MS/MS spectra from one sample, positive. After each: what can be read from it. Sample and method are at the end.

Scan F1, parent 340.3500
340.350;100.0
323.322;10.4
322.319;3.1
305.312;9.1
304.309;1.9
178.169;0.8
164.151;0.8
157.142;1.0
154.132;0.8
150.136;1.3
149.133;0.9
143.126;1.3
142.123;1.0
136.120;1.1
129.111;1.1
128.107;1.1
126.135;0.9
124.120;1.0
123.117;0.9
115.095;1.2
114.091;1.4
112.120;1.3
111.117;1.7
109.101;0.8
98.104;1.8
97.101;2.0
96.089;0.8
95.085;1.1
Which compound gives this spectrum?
Small ions: 128.107 C7H14NO+, 123.117 C9H15+, 111.117 C8H15+, 109.101 C8H13+, 97.101 C7H13+, 95.085 C7H11+. RT = 826 s

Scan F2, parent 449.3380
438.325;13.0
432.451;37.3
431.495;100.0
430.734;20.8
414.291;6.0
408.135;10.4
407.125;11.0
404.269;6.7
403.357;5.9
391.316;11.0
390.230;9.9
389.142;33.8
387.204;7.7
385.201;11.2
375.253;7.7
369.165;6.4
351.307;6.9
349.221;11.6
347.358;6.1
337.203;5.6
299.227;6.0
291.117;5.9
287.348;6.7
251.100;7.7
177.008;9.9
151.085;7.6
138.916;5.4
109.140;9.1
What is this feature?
Best ion formula, uncertain: C26H45N2O4+. A better scan would help confirm this. Much of the strong signal is not assigned to this ion. RT = 800 s

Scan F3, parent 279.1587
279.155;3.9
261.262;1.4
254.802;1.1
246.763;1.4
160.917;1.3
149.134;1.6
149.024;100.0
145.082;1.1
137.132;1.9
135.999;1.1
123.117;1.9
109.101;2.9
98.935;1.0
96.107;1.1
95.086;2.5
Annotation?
[M+H]+ of C16H22O4; a weak lead is Dibutyl phthalate, CCCCOC(=O)c1ccccc1C(=O)OCCCC or something close to it. Class: Benzene and substituted derivatives. Estimated probability 0.52. RT = 829 s.
Peak formulas, by exact mass: 149.024 C8H5O3+ (C8H18O lost)
Possible structures for C16H22O4 [M+H]+ (probability): Dibutyl phthalate, CCCCOC(=O)c1ccccc1C(=O)OCCCC 52% | Diisobutyl phthalate, CC(C)COC(=O)c1ccccc1C(=O)OCC(C)C 7% | MEHP, CCCCC(CC)COC(=O)c1ccccc1C(=O)O 5% | other 36%

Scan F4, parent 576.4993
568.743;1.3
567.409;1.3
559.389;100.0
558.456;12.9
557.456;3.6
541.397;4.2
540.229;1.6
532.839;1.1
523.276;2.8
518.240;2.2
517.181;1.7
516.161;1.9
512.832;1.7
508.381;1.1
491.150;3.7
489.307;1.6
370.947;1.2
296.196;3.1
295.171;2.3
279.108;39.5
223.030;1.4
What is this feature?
Best ion formula, uncertain: C36H66NO4+. A better scan would help confirm this. Much of the strong signal is not assigned to this ion. RT = 769 s

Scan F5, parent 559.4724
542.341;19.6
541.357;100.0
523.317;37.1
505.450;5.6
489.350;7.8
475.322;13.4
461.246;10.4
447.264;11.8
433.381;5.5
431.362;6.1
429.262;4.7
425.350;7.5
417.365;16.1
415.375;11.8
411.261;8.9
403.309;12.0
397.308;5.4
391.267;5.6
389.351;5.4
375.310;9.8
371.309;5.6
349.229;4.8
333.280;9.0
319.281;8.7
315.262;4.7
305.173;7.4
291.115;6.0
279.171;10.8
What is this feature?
Best ion formula, uncertain: C36H63O4+. A better scan would help confirm this. Much of the strong signal is not assigned to this ion. RT = 761 s

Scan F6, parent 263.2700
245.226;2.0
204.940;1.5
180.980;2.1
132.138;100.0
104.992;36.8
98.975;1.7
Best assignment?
Best ion formula, uncertain: C14H35N2O2+. A better scan would help confirm this. Estimated probability 0.73. RT = 798 s.
Peak formulas, by exact mass: 132.138 C7H18NO+ (C7H17NO lost)

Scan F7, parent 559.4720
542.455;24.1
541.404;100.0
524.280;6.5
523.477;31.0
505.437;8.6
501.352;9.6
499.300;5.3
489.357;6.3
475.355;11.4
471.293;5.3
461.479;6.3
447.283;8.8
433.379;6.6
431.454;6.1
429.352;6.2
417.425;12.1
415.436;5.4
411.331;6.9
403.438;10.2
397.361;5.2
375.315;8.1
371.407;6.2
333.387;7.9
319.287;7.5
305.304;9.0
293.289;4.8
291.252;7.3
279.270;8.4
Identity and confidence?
Best ion formula, uncertain: C36H63O4+. A better scan would help confirm this. Much of the strong signal is not assigned to this ion. RT = 782 s

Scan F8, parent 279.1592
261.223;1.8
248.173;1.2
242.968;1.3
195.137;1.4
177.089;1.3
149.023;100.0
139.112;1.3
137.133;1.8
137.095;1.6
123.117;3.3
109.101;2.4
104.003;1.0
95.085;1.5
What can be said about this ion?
[M+H]+ of C16H22O4; a weak lead is Dibutyl phthalate, CCCCOC(=O)c1ccccc1C(=O)OCCCC or something close to it. Class: Benzene and substituted derivatives. Estimated probability 0.52. RT = 795 s.
Peak formulas, by exact mass: 149.023 C8H5O3+ (C8H18O lost)
Possible structures for C16H22O4 [M+H]+ (probability): Dibutyl phthalate, CCCCOC(=O)c1ccccc1C(=O)OCCCC 52% | Diisobutyl phthalate, CC(C)COC(=O)c1ccccc1C(=O)OCC(C)C 7% | MEHP, CCCCC(CC)COC(=O)c1ccccc1C(=O)O 5% | other 36%

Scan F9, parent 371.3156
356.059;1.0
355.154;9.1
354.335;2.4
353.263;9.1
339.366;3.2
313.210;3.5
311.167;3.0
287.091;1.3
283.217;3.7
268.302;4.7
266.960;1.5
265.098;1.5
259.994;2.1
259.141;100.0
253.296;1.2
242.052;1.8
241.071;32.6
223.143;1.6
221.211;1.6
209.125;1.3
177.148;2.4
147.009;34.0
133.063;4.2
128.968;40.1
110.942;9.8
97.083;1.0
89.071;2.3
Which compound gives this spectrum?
The ion is C22H43O4+. A better scan would help confirm this. Much of the strong signal is not assigned to this ion. RT = 770 s

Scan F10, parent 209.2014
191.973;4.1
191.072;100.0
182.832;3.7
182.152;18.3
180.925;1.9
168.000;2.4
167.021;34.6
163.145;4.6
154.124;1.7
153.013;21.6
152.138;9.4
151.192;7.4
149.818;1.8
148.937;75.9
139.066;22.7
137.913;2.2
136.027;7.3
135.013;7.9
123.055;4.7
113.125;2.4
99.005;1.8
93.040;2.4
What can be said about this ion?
The ion is C13H25N2+. A better scan would help confirm this. Much of the strong signal is not assigned to this ion. RT = 797 s

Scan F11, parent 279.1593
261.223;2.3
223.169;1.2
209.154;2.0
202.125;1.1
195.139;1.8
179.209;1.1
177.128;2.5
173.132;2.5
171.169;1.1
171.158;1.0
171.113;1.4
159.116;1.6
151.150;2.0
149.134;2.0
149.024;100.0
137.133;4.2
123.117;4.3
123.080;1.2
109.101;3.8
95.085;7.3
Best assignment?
Ion C16H23O4+, likely [M+H]+ of C16H22O4; structure open. Class: Benzene and substituted derivatives. Estimated probability 0.98. RT = 759 s.
Peak formulas, by exact mass: 95.085 C7H11+ (C9H12O4 lost) | 123.117 C9H15+ (C7H8O4 lost) | 137.133 C10H17+ (C6H6O4 lost) | 149.024 C8H5O3+ (C8H18O lost)
Possible structures for C16H22O4 [M+H]+ (probability): Dibutyl phthalate, CCCCOC(=O)c1ccccc1C(=O)OCCCC 30% | Diisobutyl phthalate, CC(C)COC(=O)c1ccccc1C(=O)OCC(C)C 10% | MEHP, CCCCC(CC)COC(=O)c1ccccc1C(=O)O 4% | other 56%

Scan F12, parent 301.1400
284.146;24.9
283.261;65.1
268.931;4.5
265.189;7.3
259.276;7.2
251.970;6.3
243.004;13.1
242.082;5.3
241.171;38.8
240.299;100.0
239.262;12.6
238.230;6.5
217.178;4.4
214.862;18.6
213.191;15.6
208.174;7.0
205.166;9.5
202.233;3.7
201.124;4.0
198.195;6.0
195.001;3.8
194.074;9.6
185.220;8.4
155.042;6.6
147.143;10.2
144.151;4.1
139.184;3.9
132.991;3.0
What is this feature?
Best ion formula, uncertain: C16H22NaO4+. A better scan would help confirm this. Much of the strong signal is not assigned to this ion. RT = 837 s

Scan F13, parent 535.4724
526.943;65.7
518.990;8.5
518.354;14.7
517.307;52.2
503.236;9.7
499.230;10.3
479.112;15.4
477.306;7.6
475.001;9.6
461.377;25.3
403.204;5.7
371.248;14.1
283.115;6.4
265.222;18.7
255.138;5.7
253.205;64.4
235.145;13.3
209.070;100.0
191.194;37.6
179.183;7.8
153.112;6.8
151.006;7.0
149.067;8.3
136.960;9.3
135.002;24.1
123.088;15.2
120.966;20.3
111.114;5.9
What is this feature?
The ion is C34H63O4+. A better scan would help confirm this. Much of the strong signal is not assigned to this ion. RT = 806 s

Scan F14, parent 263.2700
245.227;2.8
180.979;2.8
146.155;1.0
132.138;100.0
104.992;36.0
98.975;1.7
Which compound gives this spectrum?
Best ion formula, uncertain: C14H35N2O2+. A better scan would help confirm this. Estimated probability 0.72. RT = 772 s.
Peak formulas, by exact mass: 132.138 C7H18NO+ (C7H17NO lost)

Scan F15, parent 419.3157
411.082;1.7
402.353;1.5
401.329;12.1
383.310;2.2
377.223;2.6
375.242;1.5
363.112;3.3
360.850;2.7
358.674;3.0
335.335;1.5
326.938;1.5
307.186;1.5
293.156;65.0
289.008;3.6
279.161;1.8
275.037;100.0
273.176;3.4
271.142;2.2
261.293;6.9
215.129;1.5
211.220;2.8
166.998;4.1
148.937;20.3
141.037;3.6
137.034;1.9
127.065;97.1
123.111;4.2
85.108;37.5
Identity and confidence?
The ion is C26H43O4+. A better scan would help confirm this. Much of the strong signal is not assigned to this ion. RT = 804 s

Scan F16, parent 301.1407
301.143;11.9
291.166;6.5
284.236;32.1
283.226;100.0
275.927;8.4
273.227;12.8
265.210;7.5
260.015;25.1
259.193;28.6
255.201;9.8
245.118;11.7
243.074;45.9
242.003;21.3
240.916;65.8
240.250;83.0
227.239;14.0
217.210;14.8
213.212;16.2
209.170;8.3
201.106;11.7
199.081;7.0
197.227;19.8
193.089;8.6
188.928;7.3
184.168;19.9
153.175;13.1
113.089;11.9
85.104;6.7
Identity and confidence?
The ion is C16H22NaO4+. This ion alone may not settle the call. Much of the strong signal is not assigned to this ion. RT = 805 s

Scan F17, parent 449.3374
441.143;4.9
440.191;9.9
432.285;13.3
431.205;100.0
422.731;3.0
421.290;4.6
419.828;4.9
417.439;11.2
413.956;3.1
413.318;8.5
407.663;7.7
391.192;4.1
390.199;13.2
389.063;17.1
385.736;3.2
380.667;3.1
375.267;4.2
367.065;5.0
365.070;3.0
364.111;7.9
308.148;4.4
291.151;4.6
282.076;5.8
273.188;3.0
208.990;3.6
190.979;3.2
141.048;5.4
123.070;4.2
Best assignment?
The ion is C26H45N2O4+. A better scan would help confirm this. Much of the strong signal is not assigned to this ion. RT = 746 s

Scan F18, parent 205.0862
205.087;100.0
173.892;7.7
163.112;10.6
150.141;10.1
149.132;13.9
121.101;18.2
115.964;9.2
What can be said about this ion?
Best ion formula, uncertain: C12H13O3+. A better scan would help confirm this. RT = 789 s

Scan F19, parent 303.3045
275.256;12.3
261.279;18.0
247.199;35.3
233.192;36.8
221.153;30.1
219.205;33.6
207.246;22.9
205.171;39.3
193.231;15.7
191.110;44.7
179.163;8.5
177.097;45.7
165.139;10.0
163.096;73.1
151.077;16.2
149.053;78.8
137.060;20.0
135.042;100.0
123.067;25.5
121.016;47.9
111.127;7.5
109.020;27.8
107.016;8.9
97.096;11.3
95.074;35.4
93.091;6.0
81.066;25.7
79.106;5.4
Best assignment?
The ion is C22H39+. A better scan would help confirm this. Much of the strong signal is not assigned to this ion. RT = 834 s

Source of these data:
Source: Homo sapiens
Acquired on: LTQ Velos ETD
Preparation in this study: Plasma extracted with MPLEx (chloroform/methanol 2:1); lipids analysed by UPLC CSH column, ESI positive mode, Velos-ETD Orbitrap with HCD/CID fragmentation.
Material: blood plasma
Method: LC-MS/MS lipidomics, positive mode
Clinical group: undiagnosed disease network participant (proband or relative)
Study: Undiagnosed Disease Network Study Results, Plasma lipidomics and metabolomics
